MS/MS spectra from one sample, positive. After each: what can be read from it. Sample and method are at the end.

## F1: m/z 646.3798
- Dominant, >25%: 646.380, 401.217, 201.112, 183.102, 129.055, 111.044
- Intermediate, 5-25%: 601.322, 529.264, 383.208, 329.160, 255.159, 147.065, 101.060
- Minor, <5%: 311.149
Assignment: Tentative composition C32H56NO12+. RT = 10.3 min.
Ranked candidates for C32H52O12 [M+NH4]+: O=C1CCCCCCC(=O)OCCCCOC(=O)CCCCC(=O)OCCCCOC(=O)CCCCC(=O)OCCCCO1 (in silico) (0.10) | something else (0.90)
Assigned peaks: 101.060 C5H9O2+ | 111.044 C6H7O2+ | 147.065 C6H11O4+ | 183.102 C10H15O3+ | 201.112 C10H17O4+ | 255.159 C14H23O4+ | 311.149 C16H23O6+ | 329.160 C16H25O7+ | 383.208 C20H31O7+ | 401.217 C20H33O8+ | 529.264 C26H41O11+ | 601.322 C30H49O12+ (C2H7N lost) | 646.380 precursor

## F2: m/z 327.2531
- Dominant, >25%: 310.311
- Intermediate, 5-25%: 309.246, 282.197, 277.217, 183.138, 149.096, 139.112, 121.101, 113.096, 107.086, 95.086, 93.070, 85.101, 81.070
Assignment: The ion is C19H35O4+. RT = 10.2 min

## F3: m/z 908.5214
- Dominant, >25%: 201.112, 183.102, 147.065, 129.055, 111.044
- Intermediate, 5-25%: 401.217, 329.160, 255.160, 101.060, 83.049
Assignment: Likely formula C44H74O18 ([M+NH4]+, ion C44H78NO18+). RT = 10.1 min.
Assigned peaks: 83.049 C5H7O+ | 101.060 C5H9O2+ | 111.044 C6H7O2+ | 147.065 C6H11O4+ | 183.102 C10H15O3+ | 201.112 C10H17O4+ | 255.160 C14H23O4+ | 329.160 C16H25O7+ | 401.217 C20H33O8+

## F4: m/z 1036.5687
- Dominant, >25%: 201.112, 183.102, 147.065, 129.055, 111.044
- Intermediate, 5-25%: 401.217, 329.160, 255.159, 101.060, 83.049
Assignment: Likely formula C50H82O21 ([M+NH4]+, ion C50H86NO21+). RT = 10.2 min.
Assigned peaks: 83.049 C5H7O+ | 101.060 C5H9O2+ | 111.044 C6H7O2+ | 147.065 C6H11O4+ | 183.102 C10H15O3+ | 201.112 C10H17O4+ | 255.159 C14H23O4+ | 329.160 C16H25O7+ | 401.217 C20H33O8+

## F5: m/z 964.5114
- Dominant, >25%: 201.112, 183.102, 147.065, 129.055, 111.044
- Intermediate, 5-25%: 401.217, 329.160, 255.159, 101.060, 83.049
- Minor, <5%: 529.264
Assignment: Likely formula C46H74O20 ([M+NH4]+, ion C46H78NO20+). Class: Carboxylic acids and derivatives. RT = 10.1 min.
Ranked candidates for C46H74O20 [M+NH4]+: O=C(O)CCCCC(=O)OCCCCOC(=O)CCCCC(=O)OCCCCOC(=O)CCCCC(=O)OCCCCOC(=O)CCCCC(=O)OCCCCOC(=O)CCCCC(=O)O (in silico) (0.15) | CCC(COC(=O)CCCCC(=O)O)OC(=O)CCCCC(=O)OCC(CC)OC(=O)CCCCC(=O)OC(CC)COC(=O)CCCCC(=O)OC(CC)COC(=O)CCCCC(=O)O (in silico) (0.03) | something else (0.82)
Assigned peaks: 83.049 C5H7O+ | 101.060 C5H9O2+ | 111.044 C6H7O2+ | 147.065 C6H11O4+ | 183.102 C10H15O3+ | 201.112 C10H17O4+ | 255.159 C14H23O4+ | 329.160 C16H25O7+ | 401.217 C20H33O8+

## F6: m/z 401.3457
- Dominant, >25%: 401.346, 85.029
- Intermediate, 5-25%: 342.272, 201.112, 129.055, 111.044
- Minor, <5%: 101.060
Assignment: The ion is C23H46NO4+. Class: Fatty Acyls. The selected precursor is its M+1 isotope peak. RT = 10.1 min

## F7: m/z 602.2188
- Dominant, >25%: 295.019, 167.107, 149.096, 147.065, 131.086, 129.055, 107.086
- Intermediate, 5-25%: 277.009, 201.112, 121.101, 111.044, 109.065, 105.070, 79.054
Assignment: By mass alone: 167.107 C10H15O2+, 149.096 C10H13O+, 147.065 C6H11O4+, 131.086 C10H11+, 121.101 C9H13+, 111.044 C6H7O2+, 109.065 C7H9O+, 107.086 C8H11+, 105.070 C8H9+, 79.054 C6H7+. RT = 10.1 min

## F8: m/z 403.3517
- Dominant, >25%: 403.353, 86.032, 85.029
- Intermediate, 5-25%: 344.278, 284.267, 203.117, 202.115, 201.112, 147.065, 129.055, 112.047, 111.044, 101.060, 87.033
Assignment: By mass alone: 147.065 C6H11O4+, 111.044 C6H7O2+, 101.060 C5H9O2+, 85.029 C4H5O2+. RT = 10.1 min

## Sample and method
Source given for the study: environmental samples
Mass spectrometer: Q Exactive
Study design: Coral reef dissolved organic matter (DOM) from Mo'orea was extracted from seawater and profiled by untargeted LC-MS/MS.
Method: Q Exactive LC-MS/MS, PPL extract
Material: seawater DOM (PPL extract)
Setting: coral reef, Mo'orea
Study: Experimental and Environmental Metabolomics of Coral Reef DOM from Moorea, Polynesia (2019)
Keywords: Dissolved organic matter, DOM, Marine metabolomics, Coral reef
